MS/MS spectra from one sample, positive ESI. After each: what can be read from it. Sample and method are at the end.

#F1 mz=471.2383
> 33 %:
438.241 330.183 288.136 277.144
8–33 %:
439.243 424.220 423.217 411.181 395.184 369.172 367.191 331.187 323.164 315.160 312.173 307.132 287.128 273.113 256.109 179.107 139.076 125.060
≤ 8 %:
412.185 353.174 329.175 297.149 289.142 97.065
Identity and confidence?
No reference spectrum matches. Tentative formulas, best first: C27H35O7+, score 0.82. Fragments with one fitting formula: 139.076 C8H11O2+, 125.060 C7H9O2+, 97.065 C6H9O+. tR 5.6 min.

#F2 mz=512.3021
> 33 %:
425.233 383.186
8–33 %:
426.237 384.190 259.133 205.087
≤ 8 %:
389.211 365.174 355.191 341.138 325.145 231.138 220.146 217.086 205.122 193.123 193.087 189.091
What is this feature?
Ion formula probably C30H42NO6+. Another ion of the same compound would help confirm this. tR 5.4 min.

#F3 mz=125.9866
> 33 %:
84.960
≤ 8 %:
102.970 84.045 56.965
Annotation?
Probably not a sample metabolite as such: calcium adduct ion, CaC3H4NO2+. tR 5.5 min.

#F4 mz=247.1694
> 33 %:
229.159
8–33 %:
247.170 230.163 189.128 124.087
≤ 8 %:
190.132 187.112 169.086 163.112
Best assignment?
Ion formula probably C16H23O2+. The call may need more than this one scan. tR 5.5 min.

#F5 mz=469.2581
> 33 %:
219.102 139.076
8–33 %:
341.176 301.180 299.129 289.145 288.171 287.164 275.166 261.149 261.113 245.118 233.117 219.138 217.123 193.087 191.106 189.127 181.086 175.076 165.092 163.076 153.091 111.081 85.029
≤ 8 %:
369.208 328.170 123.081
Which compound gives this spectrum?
Ion formula probably C28H37O6+. A better scan would help confirm this. tR 5.7 min.

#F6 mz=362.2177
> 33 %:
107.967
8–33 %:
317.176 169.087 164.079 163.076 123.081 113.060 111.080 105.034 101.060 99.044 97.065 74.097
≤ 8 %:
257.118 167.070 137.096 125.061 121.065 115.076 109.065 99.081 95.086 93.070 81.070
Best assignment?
Ion formula probably C17H32NO7+. Much of the strong signal is not assigned to this ion. tR 5.6 min.

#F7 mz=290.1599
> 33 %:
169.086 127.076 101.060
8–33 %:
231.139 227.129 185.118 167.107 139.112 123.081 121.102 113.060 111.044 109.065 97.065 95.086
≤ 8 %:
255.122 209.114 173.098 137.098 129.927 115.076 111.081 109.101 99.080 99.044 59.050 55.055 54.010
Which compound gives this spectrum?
Likely formula C13H20O6 ([M+NH4]+, ion C13H24NO6+). tR 5.5 min.
Structure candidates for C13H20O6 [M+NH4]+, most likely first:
- 6,8-dioxotridecanedioic acid, O=C(O)CCCCC(=O)CC(=O)CCCCC(=O)O (0.05)
- CCC1CC(=O)OC(C)CC(=O)OC(C)CC(=O)O1 (0.03)
- CC(C)(CC(=O)CC(=O)CC(C)(C)C(=O)O)C(=O)O (in silico) (0.03)
- other (0.89)

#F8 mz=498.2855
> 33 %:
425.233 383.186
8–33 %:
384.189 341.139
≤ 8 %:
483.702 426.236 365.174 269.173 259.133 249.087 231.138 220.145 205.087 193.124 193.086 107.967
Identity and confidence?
Ion formula probably C29H40NO6+. tR 5.5 min.

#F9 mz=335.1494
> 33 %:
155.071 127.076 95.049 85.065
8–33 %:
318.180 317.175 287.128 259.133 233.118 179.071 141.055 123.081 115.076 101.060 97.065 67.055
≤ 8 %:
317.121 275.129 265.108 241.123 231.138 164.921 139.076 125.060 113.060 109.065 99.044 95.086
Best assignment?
Ion formula probably C18H23O6+. tR 5.5 min.

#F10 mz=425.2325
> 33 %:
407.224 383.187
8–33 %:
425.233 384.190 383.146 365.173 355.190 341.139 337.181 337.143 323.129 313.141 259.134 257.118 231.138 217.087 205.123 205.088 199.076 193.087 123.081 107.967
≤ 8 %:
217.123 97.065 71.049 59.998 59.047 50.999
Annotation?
Ion formula probably C26H33O5+. tR 5.5 min.

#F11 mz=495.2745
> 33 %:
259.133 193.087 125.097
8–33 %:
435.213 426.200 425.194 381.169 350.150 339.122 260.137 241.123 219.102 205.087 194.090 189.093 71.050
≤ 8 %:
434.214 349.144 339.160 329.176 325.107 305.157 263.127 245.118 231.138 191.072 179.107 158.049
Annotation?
Ion formula probably C30H39O6+. Another ion of the same compound would help confirm this. tR 5.8 min.

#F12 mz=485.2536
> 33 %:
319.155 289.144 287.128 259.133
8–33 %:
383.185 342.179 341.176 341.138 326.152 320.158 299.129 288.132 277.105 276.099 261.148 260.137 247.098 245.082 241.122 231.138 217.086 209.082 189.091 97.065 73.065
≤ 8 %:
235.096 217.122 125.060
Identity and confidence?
Ion formula probably C28H37O7+. tR 5.7 min.

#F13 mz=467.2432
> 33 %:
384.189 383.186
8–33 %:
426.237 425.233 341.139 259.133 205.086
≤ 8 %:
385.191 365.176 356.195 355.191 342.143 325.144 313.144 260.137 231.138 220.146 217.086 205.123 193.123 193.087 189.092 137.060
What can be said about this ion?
Ion formula probably C28H35O6+. tR 5.4 min.

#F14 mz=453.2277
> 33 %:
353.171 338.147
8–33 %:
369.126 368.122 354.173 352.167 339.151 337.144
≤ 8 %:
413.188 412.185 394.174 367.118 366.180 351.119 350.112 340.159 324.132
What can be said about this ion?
Ion formula probably C27H33O6+. A better scan would help confirm this. Much of the strong signal is not assigned to this ion. tR 5.7 min.

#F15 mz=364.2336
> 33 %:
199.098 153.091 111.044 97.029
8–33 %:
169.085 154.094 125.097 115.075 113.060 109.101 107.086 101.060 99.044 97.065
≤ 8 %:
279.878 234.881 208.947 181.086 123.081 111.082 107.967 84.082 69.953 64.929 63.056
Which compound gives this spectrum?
Likely formula C17H30O7 ([M+NH4]+, ion C17H34NO7+). tR 5.7 min.

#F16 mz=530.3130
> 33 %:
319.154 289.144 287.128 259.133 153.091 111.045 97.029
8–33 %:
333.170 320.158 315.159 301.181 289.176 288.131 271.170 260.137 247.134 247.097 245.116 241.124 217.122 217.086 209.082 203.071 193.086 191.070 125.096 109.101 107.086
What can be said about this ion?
Likely formula C30H40O7 ([M+NH4]+, ion C30H44NO7+). tR 5.7 min.

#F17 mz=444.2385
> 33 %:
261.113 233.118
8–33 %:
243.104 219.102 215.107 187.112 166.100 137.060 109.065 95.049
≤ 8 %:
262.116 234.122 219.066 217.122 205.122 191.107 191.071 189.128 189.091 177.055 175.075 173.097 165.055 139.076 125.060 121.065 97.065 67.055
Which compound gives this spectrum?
Likely formula C25H30O6 ([M+NH4]+, ion C25H34NO6+). tR 5.5 min.

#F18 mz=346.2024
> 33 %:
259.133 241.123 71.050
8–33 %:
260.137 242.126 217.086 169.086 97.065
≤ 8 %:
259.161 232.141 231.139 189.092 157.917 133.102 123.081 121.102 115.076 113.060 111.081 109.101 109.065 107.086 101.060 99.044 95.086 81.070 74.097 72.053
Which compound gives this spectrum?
Ion formula probably C20H28NO4+. tR 5.7 min.
Structure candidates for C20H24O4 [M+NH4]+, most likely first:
- (4-butanoyloxy-2,3-dimethylnaphthalen-1-yl) butanoate, CCCC(=O)Oc1c(C)c(C)c(OC(=O)CCC)c2ccccc12 (0.07)
- Cc1c(C)c(OC(=O)C(C)C)c2ccccc2c1OC(=O)C(C)C (0.06)
- CCc1cc(OC(=O)C(C)C)c2ccccc2c1OC(=O)C(C)C (0.03)
- other (0.84)

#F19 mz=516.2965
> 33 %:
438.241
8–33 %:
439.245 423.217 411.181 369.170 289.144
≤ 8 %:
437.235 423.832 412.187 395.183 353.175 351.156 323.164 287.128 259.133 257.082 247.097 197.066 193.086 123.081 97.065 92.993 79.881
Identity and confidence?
Likely formula C29H38O7 ([M+NH4]+, ion C29H42NO7+). tR 5.5 min.

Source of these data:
Organism: Homo sapiens
Acquired on: Q Exactive
Preparation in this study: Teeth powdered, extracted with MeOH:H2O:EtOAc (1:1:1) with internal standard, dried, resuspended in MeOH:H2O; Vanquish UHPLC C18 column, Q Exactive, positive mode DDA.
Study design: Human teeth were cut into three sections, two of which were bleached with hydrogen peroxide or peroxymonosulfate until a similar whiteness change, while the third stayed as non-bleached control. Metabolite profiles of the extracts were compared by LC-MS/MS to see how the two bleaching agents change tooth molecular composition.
Treatment: peroxymonosulfate bleaching
Method: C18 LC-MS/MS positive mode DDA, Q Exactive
Material: tooth crown (enamel and dentin)
Dataset: phase 3 300 human teeth samples
MassIVE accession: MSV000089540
